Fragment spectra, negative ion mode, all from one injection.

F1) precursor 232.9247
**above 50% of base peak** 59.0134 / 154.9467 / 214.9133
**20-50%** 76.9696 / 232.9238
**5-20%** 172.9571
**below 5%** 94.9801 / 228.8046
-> Reads as inorganic or metal-containing ion. Observed at 8.2 min. Energy setting: 35.

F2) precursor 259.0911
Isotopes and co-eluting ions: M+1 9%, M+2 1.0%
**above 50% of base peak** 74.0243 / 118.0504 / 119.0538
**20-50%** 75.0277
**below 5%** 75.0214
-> Small ions: 118.0504 C4H8NO3-, 74.0243 C2H4NO2-. Possible markers: 74.0243 (glycinate). Observed at 8.2 min. Energy setting: 35.

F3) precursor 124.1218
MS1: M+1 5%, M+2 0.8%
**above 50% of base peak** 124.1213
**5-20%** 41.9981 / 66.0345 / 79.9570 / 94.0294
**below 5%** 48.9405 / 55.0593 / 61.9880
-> Not annotated. Observed at 8.2 min. Energy setting: 35.

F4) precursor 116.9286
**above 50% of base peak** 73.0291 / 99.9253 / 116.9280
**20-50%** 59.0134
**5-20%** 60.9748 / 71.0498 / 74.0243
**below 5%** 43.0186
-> Unknown. The spectrum may be mixed. Observed at 8.2 min. Energy setting: 35.

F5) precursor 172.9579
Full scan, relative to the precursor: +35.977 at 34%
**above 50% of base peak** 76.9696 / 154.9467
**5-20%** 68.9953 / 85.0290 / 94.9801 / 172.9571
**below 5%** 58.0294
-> Reads as inorganic or metal-containing ion. Observed at 8.2 min. Energy setting: 35.

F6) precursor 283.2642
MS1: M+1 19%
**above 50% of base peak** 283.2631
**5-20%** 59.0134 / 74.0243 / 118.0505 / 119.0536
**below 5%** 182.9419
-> Ion formula C18H35O2-; adduct and structure open. Observed at 8.2 min. Energy setting: 35.

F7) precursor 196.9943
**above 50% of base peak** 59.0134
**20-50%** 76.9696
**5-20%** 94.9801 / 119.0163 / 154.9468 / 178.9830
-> Precursor loses H2O to 178.9830. Formula candidates: C5H9O4S2-, score 0.63. If right, neutral C5H10O4S2, [M-H]-. Assuming C5H9O4S2-: main product ions: 178.9830 C5H7O3S2-, 154.9468 C2H3O4S2-, 119.0163 C4H7O2S-, 94.9801 CH3O3S-, 76.9696 CHO2S-, 59.0134 C2H3O2-. Observed at 8.2 min. Energy setting: 35.

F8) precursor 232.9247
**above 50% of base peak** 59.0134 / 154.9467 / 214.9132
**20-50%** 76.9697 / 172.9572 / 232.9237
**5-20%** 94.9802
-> Reads as inorganic or metal-containing ion. Observed at 8.2 min. Energy setting: 35.

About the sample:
Source: Homo sapiens
Acquired on: Thermo Orbitrap Fusion Lumos Tribrid
Preparation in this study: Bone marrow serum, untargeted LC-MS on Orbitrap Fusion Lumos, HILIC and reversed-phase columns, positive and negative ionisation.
Material: bone marrow serum
Treatment: CD19 CAR T cell therapy
Time: day 28 after CAR T infusion
Method: HILIC negative
Clinical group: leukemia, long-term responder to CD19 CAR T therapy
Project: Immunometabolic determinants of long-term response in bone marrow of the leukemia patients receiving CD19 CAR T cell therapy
